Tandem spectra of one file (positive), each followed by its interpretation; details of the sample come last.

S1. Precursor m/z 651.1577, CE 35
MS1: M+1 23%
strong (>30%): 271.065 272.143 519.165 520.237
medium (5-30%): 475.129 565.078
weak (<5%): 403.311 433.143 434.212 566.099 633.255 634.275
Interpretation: The ion is C29H31O17+. This scan alone may not settle the call. tR 55.0 min.

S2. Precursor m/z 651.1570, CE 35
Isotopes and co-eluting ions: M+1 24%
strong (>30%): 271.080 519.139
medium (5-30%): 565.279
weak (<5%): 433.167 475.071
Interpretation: Tentative formulas, best first: C26H35O17S+ (score 0.14, explains 79%). tR 54.7 min.

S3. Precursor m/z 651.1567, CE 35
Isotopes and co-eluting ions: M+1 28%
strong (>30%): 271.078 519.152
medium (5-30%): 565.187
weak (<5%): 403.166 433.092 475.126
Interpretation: Tentative formulas, best first: C37H26F3N2O4S+ (score 0.23, explains 92%). tR 52.1 min.

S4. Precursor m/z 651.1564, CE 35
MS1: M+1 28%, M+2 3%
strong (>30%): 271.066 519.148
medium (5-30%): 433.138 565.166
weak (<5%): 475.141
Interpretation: Tentative formulas, best first: C21H37N2O17P2+ (score 0.31, explains 93%). tR 53.0 min.

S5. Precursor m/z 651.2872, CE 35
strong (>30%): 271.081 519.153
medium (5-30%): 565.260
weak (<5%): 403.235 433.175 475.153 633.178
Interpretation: Tentative formulas, best first: C37H42F3N2O3S+ (score 0.26, explains 95%). The spectrum may be mixed. tR 54.0 min.

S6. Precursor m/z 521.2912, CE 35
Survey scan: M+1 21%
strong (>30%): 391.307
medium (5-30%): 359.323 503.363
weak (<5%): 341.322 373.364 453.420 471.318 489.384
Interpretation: Tentative formulas, best first: C23H46N4O5PS+ (score 0.24, explains 54%). tR 55.0 min.

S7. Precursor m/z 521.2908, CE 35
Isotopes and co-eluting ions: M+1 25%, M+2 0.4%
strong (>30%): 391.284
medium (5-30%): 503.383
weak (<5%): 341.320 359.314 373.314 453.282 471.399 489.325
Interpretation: Tentative formulas, best first: C27H46NaO6S+ (score 0.15, explains 58%). tR 55.7 min.

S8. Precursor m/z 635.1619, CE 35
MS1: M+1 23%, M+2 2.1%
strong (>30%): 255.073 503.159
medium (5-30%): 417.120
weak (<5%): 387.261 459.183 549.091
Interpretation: Tentative formulas, best first: C21H37N2O16P2+ (score 0.23, explains 96%). tR 53.0 min.

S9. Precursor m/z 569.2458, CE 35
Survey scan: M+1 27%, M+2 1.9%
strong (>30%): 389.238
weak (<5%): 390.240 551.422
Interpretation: Tentative formulas, best first: C28H38N2NaO9+ (score 0.11, explains 59%). tR 54.9 min.

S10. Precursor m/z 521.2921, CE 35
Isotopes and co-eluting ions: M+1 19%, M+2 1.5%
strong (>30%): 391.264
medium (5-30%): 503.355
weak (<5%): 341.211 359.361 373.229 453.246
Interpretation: Tentative formulas, best first: C23H46N4O5PS+ (score 0.24, explains 58%). tR 55.0 min.

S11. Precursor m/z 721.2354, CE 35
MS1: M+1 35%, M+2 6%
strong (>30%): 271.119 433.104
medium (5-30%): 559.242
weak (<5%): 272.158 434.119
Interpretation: Tentative composition C34H41O17+. This scan alone may not settle the call. tR 51.9 min.

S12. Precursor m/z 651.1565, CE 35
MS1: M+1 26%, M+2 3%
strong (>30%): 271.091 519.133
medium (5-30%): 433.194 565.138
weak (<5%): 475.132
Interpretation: The ion is C29H31O17+. This scan alone may not settle the call. Some main peaks are unassigned, so the spectrum may be mixed. tR 55.2 min.

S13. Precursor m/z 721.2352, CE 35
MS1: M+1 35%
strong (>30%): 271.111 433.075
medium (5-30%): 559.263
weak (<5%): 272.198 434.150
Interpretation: Tentative composition C34H41O17+. This scan alone may not settle the call. tR 51.8 min.

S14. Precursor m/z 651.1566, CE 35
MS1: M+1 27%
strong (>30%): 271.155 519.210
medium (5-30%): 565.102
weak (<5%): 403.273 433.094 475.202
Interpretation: The ion is C29H31O17+. This scan alone may not settle the call. tR 55.2 min.

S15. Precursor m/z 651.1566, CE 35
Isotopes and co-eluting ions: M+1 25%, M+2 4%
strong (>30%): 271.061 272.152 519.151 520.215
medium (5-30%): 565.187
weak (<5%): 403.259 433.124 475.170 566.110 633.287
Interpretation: The ion is C29H31O17+. This scan alone may not settle the call. tR 55.1 min.

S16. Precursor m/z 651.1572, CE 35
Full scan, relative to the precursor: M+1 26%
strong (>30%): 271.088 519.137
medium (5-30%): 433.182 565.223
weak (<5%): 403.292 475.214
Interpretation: The ion is C29H31O17+. This scan alone may not settle the call. Some main peaks are unassigned, so the spectrum may be mixed. tR 53.5 min.

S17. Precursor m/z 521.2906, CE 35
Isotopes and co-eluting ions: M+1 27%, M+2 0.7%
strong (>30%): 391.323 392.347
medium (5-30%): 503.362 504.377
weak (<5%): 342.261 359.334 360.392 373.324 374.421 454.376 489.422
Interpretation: Tentative formulas, best first: C23H46N4O5PS+ (score 0.29, explains 46%). tR 55.8 min.

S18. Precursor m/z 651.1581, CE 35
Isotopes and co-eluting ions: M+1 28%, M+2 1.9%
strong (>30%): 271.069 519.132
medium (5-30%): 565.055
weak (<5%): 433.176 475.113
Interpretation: The ion is C29H31O17+. This scan alone may not settle the call. Some main peaks are unassigned, so the spectrum may be mixed. tR 53.5 min.

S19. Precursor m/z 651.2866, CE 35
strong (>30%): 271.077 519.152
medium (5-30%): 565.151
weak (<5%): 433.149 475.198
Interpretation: Tentative formulas, best first: C30H43N4O12+ (score 0.11, explains 84%). The spectrum may be mixed. tR 54.1 min.

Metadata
Listed for the study as a whole: Petroselinum crispum, blank sample
Acquired on: LTQ-FT (Thermo Fisher Scientific)
Sample metadata: tissue: root; treatment: cultivation shelf grown, 15N labeled; organism: Petroselinum crispum
Study: LC-MS analysis of parsley
Accession: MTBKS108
